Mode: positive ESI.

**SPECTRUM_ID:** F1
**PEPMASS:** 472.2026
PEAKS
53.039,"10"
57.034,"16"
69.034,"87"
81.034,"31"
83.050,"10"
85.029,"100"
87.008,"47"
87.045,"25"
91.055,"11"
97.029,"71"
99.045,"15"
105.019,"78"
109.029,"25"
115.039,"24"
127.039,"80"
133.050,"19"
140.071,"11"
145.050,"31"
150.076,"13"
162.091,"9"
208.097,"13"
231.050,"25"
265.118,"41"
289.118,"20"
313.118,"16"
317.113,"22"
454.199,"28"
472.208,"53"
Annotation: Small ions: 150.076 C5H12NO4+, 145.050 C6H9O4+, 140.071 C7H10NO2+, 133.050 C5H9O4+, 127.039 C6H7O3+, 115.039 C5H7O3+, 109.029 C6H5O2+, 105.019 C3H5O4+, 99.045 C5H7O2+, 97.029 C5H5O2+, 91.055 C7H7+, 87.045 C4H7O2+, 87.008 C3H3O3+, 85.029 C4H5O2+, 83.050 C5H7O+. CE 27.5.

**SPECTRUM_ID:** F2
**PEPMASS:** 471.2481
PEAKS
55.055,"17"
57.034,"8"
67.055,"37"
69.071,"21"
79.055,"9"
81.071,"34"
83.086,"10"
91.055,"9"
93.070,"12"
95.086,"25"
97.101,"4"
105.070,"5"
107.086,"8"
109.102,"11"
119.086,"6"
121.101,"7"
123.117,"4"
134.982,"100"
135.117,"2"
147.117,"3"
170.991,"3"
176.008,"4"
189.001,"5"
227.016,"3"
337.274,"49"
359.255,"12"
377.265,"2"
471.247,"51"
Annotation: [M+Na]+ of C22H41O7P; a weak lead is CCCCCC=CCC=CCCCCCCCC(=O)OCC(O)COP(=O)(O)OC or something close to it. Class: Glycerophospholipids. Estimated probability 0.56. CE 27.5.
Fragment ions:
  471.247: C22H41NaO7P+ precursor
  337.274: C21H37O3+
  134.982: CH5NaO4P+
  123.117: C9H15+
  121.101: C9H13+
  119.086: C9H11+
  109.102: C8H13+
  107.086: C8H11+
  105.070: C8H9+
  97.101: C7H13+
  95.086: C7H11+
  93.070: C7H9+
  91.055: C7H7+
  83.086: C6H11+
  81.071: C6H9+
  79.055: C6H7+
  69.071: C5H9+
  67.055: C5H7+
  57.034: C3H5O+
  55.055: C4H7+
Chance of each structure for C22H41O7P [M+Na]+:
  CCCCCC=CCC=CCCCCCCCC(=O)OCC(O)COP(=O)(O)OC, p=56%
  CCCCCC=CCC=CCCCCCCCC(=O)OC(CO)COP(=O)(O)OC (in silico), p=4%
  other, p=40%

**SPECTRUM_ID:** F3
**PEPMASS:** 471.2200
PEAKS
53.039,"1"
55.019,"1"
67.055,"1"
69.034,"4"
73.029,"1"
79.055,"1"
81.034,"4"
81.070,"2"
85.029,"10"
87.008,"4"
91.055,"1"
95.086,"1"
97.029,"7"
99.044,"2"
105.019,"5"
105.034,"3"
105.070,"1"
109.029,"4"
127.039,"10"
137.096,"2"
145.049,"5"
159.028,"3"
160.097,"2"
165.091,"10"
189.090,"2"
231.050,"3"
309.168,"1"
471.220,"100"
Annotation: Tentative composition C21H36NaO10+. Estimated probability 0.51. CE 27.5.
Fragment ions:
  471.220: C21H36NaO10+ precursor
  309.168: C15H26NaO5+
  231.050: C9H11O7+
  189.090: C12H13O2+
  165.091: C10H13O2+
  159.028: C6H7O5+
  145.049: C6H9O4+
  137.096: C9H13O+
  127.039: C6H7O3+
  109.029: C6H5O2+
  105.070: C8H9+
  105.034: C7H5O+
  105.019: C3H5O4+
  99.044: C5H7O2+
  97.029: C5H5O2+
  95.086: C7H11+
  91.055: C7H7+
  87.008: C3H3O3+
  85.029: C4H5O2+
  81.070: C6H9+
  81.034: C5H5O+
  79.055: C6H7+
  73.029: C3H5O2+
  69.034: C4H5O+
  67.055: C5H7+
  55.019: C3H3O+
  53.039: C4H5+

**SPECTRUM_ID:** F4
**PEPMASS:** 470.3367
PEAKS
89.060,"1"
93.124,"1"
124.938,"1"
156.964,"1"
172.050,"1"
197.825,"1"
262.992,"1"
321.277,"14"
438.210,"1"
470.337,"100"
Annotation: Candidate ion formulas, none certain: C24H50NNaO4P+ (score 0.12, explains 49%). Small ions: 89.060 C4H9O2+. CE 27.5.

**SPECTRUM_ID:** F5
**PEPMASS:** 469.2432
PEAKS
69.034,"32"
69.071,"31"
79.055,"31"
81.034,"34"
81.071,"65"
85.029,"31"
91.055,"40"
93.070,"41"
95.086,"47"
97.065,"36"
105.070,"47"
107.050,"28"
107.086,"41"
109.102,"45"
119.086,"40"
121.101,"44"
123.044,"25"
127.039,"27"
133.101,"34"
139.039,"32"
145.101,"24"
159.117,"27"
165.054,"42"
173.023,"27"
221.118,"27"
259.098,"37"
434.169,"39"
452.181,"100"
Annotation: Ion C24H37O9+, likely [M+H]+ of C24H36O9; structure open. Estimated probability 0.77. CE 27.5.
Fragment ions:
  221.118: C13H17O3+
  165.054: C9H9O3+
  159.117: C12H15+
  145.101: C11H13+
  139.039: C7H7O3+
  133.101: C10H13+
  127.039: C6H7O3+
  123.044: C7H7O2+
  121.101: C9H13+
  119.086: C9H11+
  109.102: C8H13+
  107.086: C8H11+
  107.050: C7H7O+
  105.070: C8H9+
  97.065: C6H9O+
  95.086: C7H11+
  93.070: C7H9+
  91.055: C7H7+
  85.029: C4H5O2+
  81.071: C6H9+
  81.034: C5H5O+
  79.055: C6H7+
  69.071: C5H9+
  69.034: C4H5O+

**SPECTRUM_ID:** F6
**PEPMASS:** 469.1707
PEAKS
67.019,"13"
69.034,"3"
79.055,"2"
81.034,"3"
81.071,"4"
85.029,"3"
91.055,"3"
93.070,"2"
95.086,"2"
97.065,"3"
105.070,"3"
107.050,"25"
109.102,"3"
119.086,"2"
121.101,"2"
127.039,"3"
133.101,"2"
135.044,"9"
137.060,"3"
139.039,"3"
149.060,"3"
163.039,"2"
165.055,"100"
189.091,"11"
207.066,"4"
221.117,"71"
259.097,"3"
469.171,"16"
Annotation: Tentative composition C22H29O11+. Estimated probability 0.71. CE 27.5.
Fragment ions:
  469.171: C22H29O11+ precursor
  221.117: C13H17O3+
  207.066: C11H11O4+
  189.091: C12H13O2+
  165.055: C9H9O3+
  135.044: C8H7O2+
  107.050: C7H7O+
  81.071: C6H9+
  67.019: C4H3O+

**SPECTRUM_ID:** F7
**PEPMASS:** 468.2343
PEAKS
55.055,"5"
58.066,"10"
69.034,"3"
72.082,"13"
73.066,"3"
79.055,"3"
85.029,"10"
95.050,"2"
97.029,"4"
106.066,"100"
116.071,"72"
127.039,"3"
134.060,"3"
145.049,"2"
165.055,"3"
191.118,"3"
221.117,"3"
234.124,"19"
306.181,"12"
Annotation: Candidate ion formulas, none certain: C22H34N3O8+ (score 0.27, explains 68%). Precursor loses C6H10O5 to 306.181. Small ions: 116.071 C5H10NO2+, 106.066 C7H8N+. CE 27.5.

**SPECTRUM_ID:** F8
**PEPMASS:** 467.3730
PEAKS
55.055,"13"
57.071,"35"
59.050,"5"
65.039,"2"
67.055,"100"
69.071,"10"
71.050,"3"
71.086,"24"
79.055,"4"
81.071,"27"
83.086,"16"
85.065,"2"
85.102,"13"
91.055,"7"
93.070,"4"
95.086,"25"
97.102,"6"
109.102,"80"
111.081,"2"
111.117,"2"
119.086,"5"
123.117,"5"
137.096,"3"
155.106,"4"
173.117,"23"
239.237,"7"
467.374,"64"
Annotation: Tentative composition C28H51O5+. Estimated probability 0.81. CE 27.5.
Fragment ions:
  467.374: C28H51O5+ precursor
  239.237: C16H31O+
  173.117: C9H17O3+
  123.117: C9H15+
  119.086: C9H11+
  109.102: C8H13+
  97.102: C7H13+
  95.086: C7H11+
  91.055: C7H7+
  85.102: C6H13+
  83.086: C6H11+
  81.071: C6H9+
  71.086: C5H11+
  69.071: C5H9+
  67.055: C5H7+
  59.050: C3H7O+
  57.071: C4H9+
  55.055: C4H7+

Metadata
Source given for the study: Artocarpus heterophyllus
Instrument: Q Exactive
Title: Reference metabolome of Artocarpus heterophyllus, several tissues, redundant spectra removed
